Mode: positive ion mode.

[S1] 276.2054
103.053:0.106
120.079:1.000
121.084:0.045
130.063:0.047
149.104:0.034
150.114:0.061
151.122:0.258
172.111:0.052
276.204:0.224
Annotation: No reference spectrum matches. Tentative formulas, best first: C16H26N3O+ (77% of fragment height). The first would be C16H25N3O as [M+H]+. If C16H26N3O+: main product ions: 172.111 C12H14N+, 151.122 C9H15N2+, 130.063 C9H8N+, 120.079 C8H10N+, 103.053 C8H7+. Observed at 174 s.

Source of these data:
Organism or sample type: Homo sapiens
Mass spectrometer: maXis
Preparation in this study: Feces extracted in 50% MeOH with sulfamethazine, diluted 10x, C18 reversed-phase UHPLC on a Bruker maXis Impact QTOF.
Run details: material: feces; clinical group: HIV infection with opioid and methamphetamine addiction; treatment: no buffer; extract: 50% methanol; method: C18 RP-UHPLC, Bruker maXis Impact
Title: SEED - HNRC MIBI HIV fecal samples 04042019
Tags: CMI, SEED, HIV, fecal, Human
